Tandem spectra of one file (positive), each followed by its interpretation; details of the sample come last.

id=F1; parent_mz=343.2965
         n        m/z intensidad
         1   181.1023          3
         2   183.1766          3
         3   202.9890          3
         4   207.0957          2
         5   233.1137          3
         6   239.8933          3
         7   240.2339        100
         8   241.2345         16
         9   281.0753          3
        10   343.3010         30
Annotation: Tentative composition C19H39N2O3+. It comes off at 3.1 min.

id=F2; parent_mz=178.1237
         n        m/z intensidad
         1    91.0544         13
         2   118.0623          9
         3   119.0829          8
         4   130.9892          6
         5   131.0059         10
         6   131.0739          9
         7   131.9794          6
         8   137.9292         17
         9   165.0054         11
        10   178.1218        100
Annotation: Composition C11H16NO+; not identified further. This scan alone may not settle the call. It comes off at 3.2 min.

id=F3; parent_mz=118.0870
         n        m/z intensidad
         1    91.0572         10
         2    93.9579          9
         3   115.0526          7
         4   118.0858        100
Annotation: Tentative composition C5H12NO2+. It comes off at 3.2 min.

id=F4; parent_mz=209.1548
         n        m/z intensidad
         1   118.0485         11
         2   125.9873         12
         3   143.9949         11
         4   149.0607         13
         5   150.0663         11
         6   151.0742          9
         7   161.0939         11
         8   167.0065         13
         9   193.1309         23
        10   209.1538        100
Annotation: Tentative composition C13H21O2+. This scan alone may not settle the call. It comes off at 3.3 min.

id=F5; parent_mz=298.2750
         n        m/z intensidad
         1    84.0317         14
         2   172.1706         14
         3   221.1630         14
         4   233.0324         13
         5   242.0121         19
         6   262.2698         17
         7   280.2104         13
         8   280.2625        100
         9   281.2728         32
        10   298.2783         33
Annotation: Ion C18H36NO2+, likely [M+H]+ of C18H35NO2; structure open. It comes off at 3.4 min.

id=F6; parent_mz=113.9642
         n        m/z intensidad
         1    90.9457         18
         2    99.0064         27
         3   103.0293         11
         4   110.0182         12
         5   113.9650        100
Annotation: Probably not a sample metabolite as such: iron adduct ion, FeC2H4NO+. This scan alone may not settle the call. Estimated probability 0.89. It comes off at 3.5 min.

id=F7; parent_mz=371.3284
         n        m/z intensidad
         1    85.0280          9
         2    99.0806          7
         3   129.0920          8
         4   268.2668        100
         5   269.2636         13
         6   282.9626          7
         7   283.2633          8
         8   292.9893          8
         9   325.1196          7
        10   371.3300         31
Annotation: Tentative composition C21H43N2O3+. This scan alone may not settle the call. Much of the strong signal is not assigned to this ion. It comes off at 3.5 min.

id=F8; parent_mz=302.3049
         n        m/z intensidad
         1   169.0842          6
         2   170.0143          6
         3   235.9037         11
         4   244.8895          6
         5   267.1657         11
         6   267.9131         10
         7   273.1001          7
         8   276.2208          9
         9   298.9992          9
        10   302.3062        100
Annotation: Tentative composition C18H40NO2+. It comes off at 3.6 min.

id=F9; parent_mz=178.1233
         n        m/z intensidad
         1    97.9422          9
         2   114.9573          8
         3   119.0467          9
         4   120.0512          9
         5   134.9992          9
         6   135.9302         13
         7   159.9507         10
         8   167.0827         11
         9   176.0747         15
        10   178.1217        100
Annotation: Tentative composition C11H16NO+. This scan alone may not settle the call. It comes off at 3.7 min.

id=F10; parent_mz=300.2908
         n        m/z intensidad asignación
         1    90.9861          7
         2   136.0623         10
         3   188.9352          5
         4   205.0953          4
         5   233.8703          5
         6   252.2653          5
         7   266.3067          4
         8   266.8099          5
         9   282.2793        100 C18H36NO+
        10   283.2818         21
Annotation: Ion C18H38NO2+, likely [M+H]+ of C18H37NO2; structure open. Estimated probability 0.73. It comes off at 3.8 min.

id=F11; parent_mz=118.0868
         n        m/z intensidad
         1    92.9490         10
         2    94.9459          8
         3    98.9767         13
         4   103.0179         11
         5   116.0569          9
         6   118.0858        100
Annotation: Tentative composition C5H12NO2+. It comes off at 4.0 min.

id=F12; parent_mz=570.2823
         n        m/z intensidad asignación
         1    93.0709         10    C7H9+
         2   105.0425          9
         3   184.0762         42 C12H10NO+
         4   385.2736        100
         5   386.2782         26
         6   387.2872         10 C25H39O3+
         7   455.6891          9
         8   536.2901         11
         9   549.3549          8
        10   568.3337         31
Annotation: A weak lead: LPS 22:6, C28H44NO9P, [M+H]+. Estimated probability 0.58. It comes off at 4.1 min.

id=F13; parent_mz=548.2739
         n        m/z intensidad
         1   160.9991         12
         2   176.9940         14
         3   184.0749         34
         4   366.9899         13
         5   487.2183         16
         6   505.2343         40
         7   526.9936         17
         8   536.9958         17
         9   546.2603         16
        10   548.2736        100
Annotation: Tentative composition C27H44NNaO7P+. Another ion of the same compound would help confirm this. It comes off at 4.1 min.

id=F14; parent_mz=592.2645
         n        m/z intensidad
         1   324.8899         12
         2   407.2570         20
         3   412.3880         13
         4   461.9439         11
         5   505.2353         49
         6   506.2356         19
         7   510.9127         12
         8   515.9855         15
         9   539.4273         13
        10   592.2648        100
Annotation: Composition C28H44NNaO9P+; not identified further. Another ion of the same compound would help confirm this. It comes off at 4.2 min.

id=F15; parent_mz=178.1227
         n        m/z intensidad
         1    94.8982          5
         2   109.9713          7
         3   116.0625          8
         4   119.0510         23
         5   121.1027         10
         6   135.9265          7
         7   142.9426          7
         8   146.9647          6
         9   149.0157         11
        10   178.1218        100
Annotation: Tentative composition C11H16NO+. It comes off at 4.3 min.

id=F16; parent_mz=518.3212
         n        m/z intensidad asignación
         1   104.1057         18 C5H14NO+
         2   146.9838          4 C4H4O4P+
         3   450.1247          3
         4   458.9073          3
         5   459.2484         58 C21H41NaO7P+
         6   460.2516          7
         7   486.2737          4
         8   515.3069          6
         9   515.8290         10
        10   518.3209        100 C24H50NNaO7P+ (precursor)
Annotation: Probably LPC 16:0, C24H50NO7P, as [M+Na]+. Estimated probability 0.75. It comes off at 4.4 min.

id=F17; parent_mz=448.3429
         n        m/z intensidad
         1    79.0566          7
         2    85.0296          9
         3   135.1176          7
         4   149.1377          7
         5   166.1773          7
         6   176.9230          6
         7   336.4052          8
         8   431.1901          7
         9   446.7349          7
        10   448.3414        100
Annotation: Tentative composition C27H46NO4+. It comes off at 4.5 min.

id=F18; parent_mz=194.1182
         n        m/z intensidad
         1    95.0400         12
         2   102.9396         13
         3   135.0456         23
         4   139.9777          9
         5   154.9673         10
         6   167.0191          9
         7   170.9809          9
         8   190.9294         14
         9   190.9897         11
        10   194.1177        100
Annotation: Tentative composition C11H16NO2+. This scan alone may not settle the call. It comes off at 4.5 min.

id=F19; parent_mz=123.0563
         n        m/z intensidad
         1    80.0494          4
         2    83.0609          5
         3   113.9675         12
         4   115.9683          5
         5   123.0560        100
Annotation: Tentative composition C6H7N2O+. This scan alone may not settle the call. It comes off at 4.6 min.

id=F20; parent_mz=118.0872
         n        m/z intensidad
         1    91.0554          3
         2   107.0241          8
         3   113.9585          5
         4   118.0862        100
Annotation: Tentative composition C5H12NO2+. This scan alone may not settle the call. It comes off at 4.6 min.

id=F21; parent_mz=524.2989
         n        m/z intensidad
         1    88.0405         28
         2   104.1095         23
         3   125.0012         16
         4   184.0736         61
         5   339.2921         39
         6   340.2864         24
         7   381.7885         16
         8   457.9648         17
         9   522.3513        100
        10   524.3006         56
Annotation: Tentative composition C24H47NO9P+. Much of the strong signal is not assigned to this ion. It comes off at 4.8 min.

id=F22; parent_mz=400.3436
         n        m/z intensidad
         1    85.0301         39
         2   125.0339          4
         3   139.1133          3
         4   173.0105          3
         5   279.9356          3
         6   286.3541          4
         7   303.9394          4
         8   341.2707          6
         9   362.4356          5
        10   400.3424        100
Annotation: Tentative composition C23H46NO4+. It comes off at 4.8 min.

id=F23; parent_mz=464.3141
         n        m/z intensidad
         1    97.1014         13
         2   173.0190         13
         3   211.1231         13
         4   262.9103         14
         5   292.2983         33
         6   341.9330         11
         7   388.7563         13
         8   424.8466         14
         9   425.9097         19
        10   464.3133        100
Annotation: Composition C23H47NO6P+; not identified further. This scan alone may not settle the call. It comes off at 4.8 min.

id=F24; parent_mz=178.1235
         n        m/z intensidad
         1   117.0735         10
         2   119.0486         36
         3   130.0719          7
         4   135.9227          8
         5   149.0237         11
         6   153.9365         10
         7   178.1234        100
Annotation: Tentative composition C11H16NO+. This scan alone may not settle the call. It comes off at 4.9 min.

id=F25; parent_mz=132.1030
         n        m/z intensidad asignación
         1    75.0277          9
         2    86.0973        100  C5H12N+
         3    97.0170         10
         4   111.0202         19
         5   113.9620         12
         6   132.1025         65 C6H14NO2+ (precursor)
Annotation: Tentative composition C6H14NO2+. Estimated probability 0.81. It comes off at 4.9 min.
Chance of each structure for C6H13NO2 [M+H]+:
- Leucine, CC(C)CC(N)C(=O)O (0.10)
- Isoleucine, CCC(C)C(N)C(=O)O (0.05)
- not listed (0.85)

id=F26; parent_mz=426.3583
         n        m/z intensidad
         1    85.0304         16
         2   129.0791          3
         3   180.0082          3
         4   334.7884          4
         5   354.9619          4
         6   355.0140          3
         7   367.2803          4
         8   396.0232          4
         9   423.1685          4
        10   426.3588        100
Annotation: Tentative composition C25H48NO4+. It comes off at 5.1 min.

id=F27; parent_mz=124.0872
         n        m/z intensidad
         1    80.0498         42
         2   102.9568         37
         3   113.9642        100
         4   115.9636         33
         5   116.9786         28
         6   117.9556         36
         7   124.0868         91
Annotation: Tentative composition C6H10N3+. This scan alone may not settle the call. It comes off at 5.1 min.

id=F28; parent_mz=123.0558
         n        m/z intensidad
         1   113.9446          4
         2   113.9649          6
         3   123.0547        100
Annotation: Tentative composition C6H7N2O+. This scan alone may not settle the call. It comes off at 5.3 min.

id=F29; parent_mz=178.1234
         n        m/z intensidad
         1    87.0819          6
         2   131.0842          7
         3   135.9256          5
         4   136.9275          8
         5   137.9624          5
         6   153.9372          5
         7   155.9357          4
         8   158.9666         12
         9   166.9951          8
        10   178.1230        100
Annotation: Composition C11H16NO+; not identified further. This scan alone may not settle the call. It comes off at 5.4 min.

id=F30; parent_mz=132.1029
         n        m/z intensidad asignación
         1    83.9952          8
         2    86.0968         67  C5H12N+
         3    97.0131          4
         4   106.0239          7
         5   109.0169          6
         6   111.0183         22
         7   121.0345          9
         8   132.1014        100 C6H14NO2+ (precursor)
Annotation: Ion C6H14NO2+, likely [M+H]+ of C6H13NO2; structure open. Class: Carboxylic acids and derivatives. This scan alone may not settle the call. Estimated probability 0.82. It comes off at 5.5 min.
Chance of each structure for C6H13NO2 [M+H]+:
- Leucine, CC(C)CC(N)C(=O)O (0.35)
- Isoleucine, CCC(C)C(N)C(=O)O (0.10)
- not listed (0.55)

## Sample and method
Organism: Mus musculus
Acquired on: maXis
Study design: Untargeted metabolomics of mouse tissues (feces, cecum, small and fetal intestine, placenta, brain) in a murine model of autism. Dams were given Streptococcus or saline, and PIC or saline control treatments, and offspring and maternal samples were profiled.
Project: CalTech murine model autism study
